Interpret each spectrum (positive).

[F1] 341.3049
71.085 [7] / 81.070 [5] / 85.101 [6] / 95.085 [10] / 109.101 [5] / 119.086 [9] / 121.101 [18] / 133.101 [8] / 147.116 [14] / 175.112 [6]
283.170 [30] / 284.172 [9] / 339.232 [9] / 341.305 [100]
Ion formula probably C21H41O3+. Elutes at 978 s.
Peak formulas, by exact mass: 341.305 = C21H41O3+ (precursor) | 147.116 = C11H15+ | 133.101 = C10H13+ | 121.101 = C9H13+ | 119.086 = C9H11+ | 109.101 = C8H13+ | 95.085 = C7H11+ | 85.101 = C6H13+ | 81.070 = C6H9+ | 71.085 = C5H11+

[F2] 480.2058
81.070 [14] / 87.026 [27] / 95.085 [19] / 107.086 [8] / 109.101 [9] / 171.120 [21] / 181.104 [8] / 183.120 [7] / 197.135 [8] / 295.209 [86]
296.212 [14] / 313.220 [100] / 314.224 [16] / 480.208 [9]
Small ions: 109.101 C8H13+, 107.086 C8H11+, 95.085 C7H11+, 81.070 C6H9+. Tentative formulas, best first: C24H34NO7S+ (97% of fragment height). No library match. Elutes at 1039 s.

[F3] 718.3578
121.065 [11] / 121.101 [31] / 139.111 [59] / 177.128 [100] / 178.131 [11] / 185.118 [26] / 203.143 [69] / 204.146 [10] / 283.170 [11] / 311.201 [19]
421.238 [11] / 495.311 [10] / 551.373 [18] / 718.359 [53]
Small ions: 139.111 C9H15O+, 121.101 C9H13+, 121.065 C8H9O+. No formula scored well. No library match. Elutes at 1018 s.

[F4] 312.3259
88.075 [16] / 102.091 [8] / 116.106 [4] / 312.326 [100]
C20H42NO+; most likely C20H41NO as [M+H]+. No structure assigned. Elutes at 1060 s.
Peak formulas, by exact mass: 312.326 = C20H42NO+ (precursor) | 116.106 = C6H14NO+ | 102.091 = C5H12NO+ | 88.075 = C4H10NO+
Candidates for C20H41NO [M+H]+, with the chance of each: 4-hexadecylmorpholine, CCCCCCCCCCCCCCCCN1CCOCC1: 43% | Icosanamide, CCCCCCCCCCCCCCCCCCCC(N)=O: 9% | N-octadecylacetamide, CCCCCCCCCCCCCCCCCCNC(C)=O: 5% | N-hexadecylbutanamide, CCCCCCCCCCCCCCCCNC(=O)CCC: 4% | none of these: 39%

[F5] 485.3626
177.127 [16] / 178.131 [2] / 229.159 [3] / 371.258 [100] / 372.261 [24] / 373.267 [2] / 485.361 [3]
Ion formula probably C31H49O4+. Elutes at 980 s.
Peak formulas, by exact mass: 485.361 = C31H49O4+ (precursor) | 371.258 = C24H35O3+ | 177.127 = C12H17O+

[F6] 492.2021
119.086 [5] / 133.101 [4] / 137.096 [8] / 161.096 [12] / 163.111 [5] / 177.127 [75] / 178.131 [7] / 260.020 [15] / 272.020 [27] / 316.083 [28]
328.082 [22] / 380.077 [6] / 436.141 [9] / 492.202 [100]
Ion formula probably C29H34NO2S2+. Elutes at 972 s.
Peak formulas, by exact mass: 492.202 = C29H34NO2S2+ (precursor) | 436.141 = C25H26NO2S2+ | 380.077 = C21H18NO2S2+ | 328.082 = C18H18NOS2+ | 316.083 = C17H18NOS2+ | 272.020 = C14H10NOS2+ | 260.020 = C13H10NOS2+ | 177.127 = C12H17O+ | 163.111 = C11H15O+ | 161.096 = C11H13O+ | 137.096 = C9H13O+ | 133.101 = C10H13+ | 119.086 = C9H11+

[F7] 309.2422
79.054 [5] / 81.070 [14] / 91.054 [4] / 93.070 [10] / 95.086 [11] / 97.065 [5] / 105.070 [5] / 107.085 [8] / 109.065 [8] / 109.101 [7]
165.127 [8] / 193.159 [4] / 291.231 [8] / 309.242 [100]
Tentatively 7-(5-hexyl-3,4-dimethylfuran-2-yl)heptanoic acid, CCCCCCc1oc(CCCCCCC(=O)O)c(C)c1C or a related isomer (C19H32O3, [M+H]+). Elutes at 882 s.
Peak formulas, by exact mass: 309.242 = C19H33O3+ (precursor) | 291.231 = C19H31O2+ | 193.159 = C13H21O+ | 165.127 = C11H17O+ | 109.101 = C8H13+ | 109.065 = C7H9O+ | 107.085 = C8H11+ | 105.070 = C8H9+ | 97.065 = C6H9O+ | 95.086 = C7H11+ | 93.070 = C7H9+ | 91.054 = C7H7+ | 81.070 = C6H9+ | 79.054 = C6H7+

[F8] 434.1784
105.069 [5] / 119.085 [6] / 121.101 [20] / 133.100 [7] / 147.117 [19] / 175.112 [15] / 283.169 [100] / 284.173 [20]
Small ions: 147.117 C11H15+, 133.100 C10H13+, 121.101 C9H13+, 119.085 C9H11+, 105.069 C8H9+. No formula scored well. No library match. Elutes at 893 s.

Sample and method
Sample origin: Burkholderia cenocepacia
MS platform: impact II
Medium: M9 minimal medium
Extract: C18 SPE
Method: positive mode, impact II
Strain: J2315
Title: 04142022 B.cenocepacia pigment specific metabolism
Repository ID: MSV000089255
